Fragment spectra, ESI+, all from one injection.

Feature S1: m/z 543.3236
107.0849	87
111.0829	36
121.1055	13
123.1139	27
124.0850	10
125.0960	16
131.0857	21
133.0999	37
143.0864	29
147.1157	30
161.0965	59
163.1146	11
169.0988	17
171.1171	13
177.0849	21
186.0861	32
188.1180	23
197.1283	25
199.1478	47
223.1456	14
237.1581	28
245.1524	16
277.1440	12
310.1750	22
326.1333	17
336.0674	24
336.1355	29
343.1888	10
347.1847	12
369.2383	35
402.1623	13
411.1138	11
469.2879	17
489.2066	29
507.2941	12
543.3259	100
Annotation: Low-mass fragments fit 171.1171 C13H15+, 131.0857 C10H11+. No formula scored well. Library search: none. Observed at 10.5 min.

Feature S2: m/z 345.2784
105.0695	100	C8H9+
107.0855	97	C8H11+
109.0644	51	C7H9O+
109.1009	62	C8H13+
112.0472	35
113.0102	39
113.0948	8	C7H13O+
117.0666	38
119.0840	88	C9H11+
121.0997	56
130.0762	25
133.0994	80
135.1148	26
137.0581	74	C8H9O2+
138.0636	97
143.0847	17	C11H11+
146.0735	25
147.1167	57	C11H15+
149.1311	26	C11H17+
157.1003	35	C12H13+
158.1028	37
161.1348	12
189.1008	36
204.1799	19
215.0362	14
225.1654	12
248.1551	25
262.1573	4
288.0980	44
Annotation: Tentative composition C23H37O2+. Observed at 10.5 min.

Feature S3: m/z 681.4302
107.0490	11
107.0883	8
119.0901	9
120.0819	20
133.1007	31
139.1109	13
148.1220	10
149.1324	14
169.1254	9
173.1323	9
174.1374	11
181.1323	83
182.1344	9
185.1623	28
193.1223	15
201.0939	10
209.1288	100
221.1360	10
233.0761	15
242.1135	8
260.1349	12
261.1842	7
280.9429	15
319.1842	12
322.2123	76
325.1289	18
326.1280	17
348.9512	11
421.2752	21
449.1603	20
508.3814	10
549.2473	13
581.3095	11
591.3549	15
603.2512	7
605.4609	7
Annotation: Low-mass fragments fit 173.1323 C13H17+, 149.1324 C11H17+. No formula scored well. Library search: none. Observed at 10.6 min.

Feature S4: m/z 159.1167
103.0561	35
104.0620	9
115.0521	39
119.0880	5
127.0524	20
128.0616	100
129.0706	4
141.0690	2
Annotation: The ion is C12H15+. A better scan would help confirm this. Observed at 10.8 min.

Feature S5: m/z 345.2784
105.0703	61	C8H9+
107.0863	61	C8H11+
109.1011	23	C8H13+
111.0819	5
117.0703	8	C9H9+
118.0750	20
119.0856	100	C9H11+
129.0712	14
131.0860	15	C10H11+
133.1005	6
135.0816	11
142.0775	13
145.1057	5
157.1001	15	C12H13+
159.1128	18
167.0860	14	C13H11+
168.0079	9
173.1330	27	C13H17+
195.1151	11
198.1392	19
207.0551	12
269.1891	14
Annotation: Likely Cardanolide, CC12CCCCC1CCC1C2CCC2(C)C(C3COC(=O)C3)CCC12 (C23H36O2, [M+H]+). Observed at 10.8 min.
Structure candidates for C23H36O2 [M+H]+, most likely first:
- Cardanolide, CC12CCCCC1CCC1C2CCC2(C)C(C3COC(=O)C3)CCC12 (0.72)
- something else (0.28)

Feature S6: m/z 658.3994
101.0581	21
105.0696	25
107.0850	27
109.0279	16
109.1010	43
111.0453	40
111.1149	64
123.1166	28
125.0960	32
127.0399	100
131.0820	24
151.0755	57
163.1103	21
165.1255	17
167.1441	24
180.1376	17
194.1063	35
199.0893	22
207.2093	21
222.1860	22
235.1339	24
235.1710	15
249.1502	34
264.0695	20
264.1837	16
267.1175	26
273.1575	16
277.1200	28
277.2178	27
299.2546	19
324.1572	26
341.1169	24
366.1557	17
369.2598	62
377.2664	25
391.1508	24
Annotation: Low-mass fragments fit 123.1166 C9H15+, 109.1010 C8H13+, 107.0850 C8H11+, 105.0696 C8H9+. No formula scored well. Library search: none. Observed at 10.8 min.

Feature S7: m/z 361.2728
105.0699	96	C8H9+
107.0850	39	C8H11+
109.0650	9	C7H9O+
109.1013	58	C8H13+
113.0946	100	C7H13O+
119.0862	77	C9H11+
121.0994	54
123.1157	36	C9H15+
125.0955	18	C8H13O+
131.0820	8
133.1019	37
135.1183	30
147.1140	40
148.1196	13
159.1128	34
161.1340	12
170.1116	9
171.0054	15
172.1194	25
180.0971	24
187.1118	4	C13H15O+
213.1181	12
327.1518	13
Annotation: Tentative composition C23H37O3+. Observed at 10.9 min.

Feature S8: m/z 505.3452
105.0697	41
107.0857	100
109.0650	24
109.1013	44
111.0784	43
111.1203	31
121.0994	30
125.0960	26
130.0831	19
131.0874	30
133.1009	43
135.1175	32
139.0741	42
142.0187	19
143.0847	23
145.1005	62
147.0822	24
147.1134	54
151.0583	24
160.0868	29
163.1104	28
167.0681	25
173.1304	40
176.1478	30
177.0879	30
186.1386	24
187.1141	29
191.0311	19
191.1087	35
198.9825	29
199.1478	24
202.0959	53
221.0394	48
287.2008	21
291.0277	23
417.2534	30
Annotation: Low-mass fragments fit 145.1005 C11H13+, 135.1175 C10H15+, 109.1013 C8H13+, 107.0857 C8H11+, 105.0697 C8H9+. No formula scored well. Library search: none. Observed at 11.0 min.

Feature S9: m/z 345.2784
103.0261	15
105.0701	24	C8H9+
107.0847	47	C8H11+
109.0650	27	C7H9O+
109.0986	6
113.0583	23	C6H9O2+
115.0545	17	C9H7+
119.0852	41	C9H11+
120.0891	19
121.0998	100
122.0416	5
123.0781	28
131.0865	22
133.0646	29	C9H9O+
133.1005	14
135.1183	25
143.0853	54	C11H11+
149.0622	28
149.1295	9
151.1098	56	C10H15O+
152.1139	18
157.1005	18	C12H13+
159.0770	27
159.1165	15	C12H15+
175.0390	26
215.0251	5
284.1612	31
Annotation: Tentative composition C23H37O2+. Observed at 11.0 min.
Structure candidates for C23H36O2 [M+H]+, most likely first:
- Becocalcidiol, C=C1C(O)CC(=CC=C2CCCC3(C)C2CCC3C(C)CC)CC1O (0.19)
- something else (0.81)

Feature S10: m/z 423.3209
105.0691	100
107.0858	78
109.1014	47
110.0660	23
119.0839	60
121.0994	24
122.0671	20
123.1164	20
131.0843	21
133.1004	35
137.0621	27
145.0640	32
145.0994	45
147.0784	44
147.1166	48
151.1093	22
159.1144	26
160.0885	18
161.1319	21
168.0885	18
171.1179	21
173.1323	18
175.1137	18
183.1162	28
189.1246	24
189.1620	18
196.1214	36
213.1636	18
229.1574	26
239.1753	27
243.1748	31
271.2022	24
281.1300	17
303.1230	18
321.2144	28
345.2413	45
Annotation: Low-mass fragments fit 173.1323 C13H17+, 161.1319 C12H17+, 147.1166 C11H15+, 123.1164 C9H15+, 109.1014 C8H13+, 107.0858 C8H11+. No formula scored well. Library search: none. Observed at 11.2 min.

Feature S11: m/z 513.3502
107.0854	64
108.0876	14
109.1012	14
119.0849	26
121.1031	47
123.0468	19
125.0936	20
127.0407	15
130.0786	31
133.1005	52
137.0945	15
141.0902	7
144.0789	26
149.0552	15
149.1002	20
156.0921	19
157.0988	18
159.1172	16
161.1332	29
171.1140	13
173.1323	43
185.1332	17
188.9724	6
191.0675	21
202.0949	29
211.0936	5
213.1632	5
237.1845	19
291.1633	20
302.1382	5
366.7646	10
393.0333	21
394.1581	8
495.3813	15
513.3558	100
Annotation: Low-mass fragments fit 173.1323 C13H17+, 159.1172 C12H15+, 109.1012 C8H13+, 107.0854 C8H11+. No formula scored well. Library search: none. Observed at 11.2 min.

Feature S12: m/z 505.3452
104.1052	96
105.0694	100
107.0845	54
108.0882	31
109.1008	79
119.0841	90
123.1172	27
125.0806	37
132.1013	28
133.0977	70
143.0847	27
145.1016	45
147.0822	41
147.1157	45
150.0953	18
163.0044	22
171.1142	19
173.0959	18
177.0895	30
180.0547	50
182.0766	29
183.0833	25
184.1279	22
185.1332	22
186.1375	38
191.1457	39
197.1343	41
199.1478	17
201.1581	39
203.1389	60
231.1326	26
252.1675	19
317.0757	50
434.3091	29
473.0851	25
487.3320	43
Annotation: Losses from the precursor: H2O to 487.3320. Ranked ion formulas (unconfirmed): C29H49N2O3S+ (score 0.68, explains 83%). The first would be C29H48N2O3S as [M+H]+. Under C29H49N2O3S+: fragment formulas: 487.3320 C29H47N2O2S+, 434.3091 C26H44NO2S+, 203.1389 C9H19N2O3+, 201.1581 C10H21N2O2+, 199.1478 C15H19+, 197.1343 C12H21S+, 191.1457 C10H23OS+, 185.1332 C14H17+, 183.0833 C10H15OS+, 177.0895 C11H13O2+, 173.0959 C12H13O+, 150.0953 C6H16NOS+, 147.1157 C11H15+, 147.0822 C7H15OS+, 145.1016 C11H13+, 143.0847 C11H11+, 132.1013 C6H14NO2+, 123.1172 C9H15+, 119.0841 C9H11+, 109.1008 C8H13+, 107.0845 C8H11+, 105.0694 C8H9+, 104.1052 C5H14NO+. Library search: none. Observed at 11.2 min.

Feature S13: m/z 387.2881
105.0700	100	C8H9+
107.0848	100	C8H11+
109.0651	27	C7H9O+
109.1011	92	C8H13+
112.9903	16
119.0841	42	C9H11+
121.1010	35
127.0836	35
131.0860	69	C10H11+
143.0871	18
145.1009	69	C11H13+
155.0917	4
156.0930	13
159.0779	34
159.1130	44
161.0242	26
161.1295	46
185.1285	32
202.0663	22
230.0379	9
245.0920	22
298.2603	8
299.3371	18
315.1093	31
Annotation: Tentative composition C25H39O3+. Observed at 11.2 min.

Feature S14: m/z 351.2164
101.0616	13
105.0695	38	C8H9+
107.0847	32	C8H11+
108.9712	14
109.0650	34	C7H9O+
109.1006	4	C8H13+
111.0437	31	C6H7O2+
119.0839	34	C9H11+
121.0624	7
121.0980	12
123.1164	14	C9H15+
125.0931	25
137.0597	100	C8H9O2+
141.0685	8	C11H9+
145.1017	38	C11H13+
147.0442	13	C9H7O2+
147.1157	15	C11H15+
161.1335	15
163.1103	12	C11H15O+
165.1255	28	C11H17O+
175.1077	14
251.0759	6
281.2365	8
Annotation: C20H31O5+; most likely C20H30O5 as [M+H]+. No structure assigned. Observed at 11.4 min.
Structure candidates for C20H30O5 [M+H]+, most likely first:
- Chalcolactone, CC1CC(C)C(O)C(C)C(=O)CC(=O)OC(C)C(C)C=CC=CC1=O (0.36)
- Andrographolide, C=C1CCC2C(C)(CO)C(O)CCC2(C)C1CC=C1C(=O)OCC1O (0.03)
- something else (0.61)

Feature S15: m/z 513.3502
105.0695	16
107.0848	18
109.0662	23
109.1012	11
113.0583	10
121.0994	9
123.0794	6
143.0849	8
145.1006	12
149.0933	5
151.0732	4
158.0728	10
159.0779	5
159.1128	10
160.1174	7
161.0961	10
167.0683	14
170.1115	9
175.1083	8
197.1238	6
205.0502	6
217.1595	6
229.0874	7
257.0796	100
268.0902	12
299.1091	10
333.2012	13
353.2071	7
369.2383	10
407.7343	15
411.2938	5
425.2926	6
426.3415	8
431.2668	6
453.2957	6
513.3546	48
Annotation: Low-mass fragments fit 145.1006 C11H13+, 143.0849 C11H11+, 109.1012 C8H13+, 105.0695 C8H9+. No formula scored well. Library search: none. Observed at 11.4 min.

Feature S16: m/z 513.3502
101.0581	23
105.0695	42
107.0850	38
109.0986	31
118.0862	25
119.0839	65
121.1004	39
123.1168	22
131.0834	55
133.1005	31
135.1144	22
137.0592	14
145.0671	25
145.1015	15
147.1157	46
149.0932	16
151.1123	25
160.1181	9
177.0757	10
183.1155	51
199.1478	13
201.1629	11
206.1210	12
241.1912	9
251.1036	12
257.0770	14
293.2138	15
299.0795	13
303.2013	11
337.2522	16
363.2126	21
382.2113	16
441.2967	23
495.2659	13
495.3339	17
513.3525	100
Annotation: Low-mass fragments fit 151.1123 C10H15O+, 145.1015 C11H13+, 123.1168 C9H15+, 118.0862 C5H12NO2+, 107.0850 C8H11+, 105.0695 C8H9+. No formula scored well. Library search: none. Observed at 11.4 min.

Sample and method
Source: Oldenlandia diffusa
Instrument: 6545 Q-TOF LC/MS
Preparation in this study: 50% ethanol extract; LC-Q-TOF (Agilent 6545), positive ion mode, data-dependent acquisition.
Study design: Herbal medicine extract of Oldenlandia diffusa (BHSSC) was prepared with 50% ethanol and profiled by LC-Q-TOF in positive ion mode. Five replicate data-dependent acquisition runs are provided with no comparison groups.
Material: herbal medicine (traditional Chinese medicine) extract
Extract: 50% ethanol
Dataset: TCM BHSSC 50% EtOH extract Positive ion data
Keywords: TCM, 50% EtOH extract
Repository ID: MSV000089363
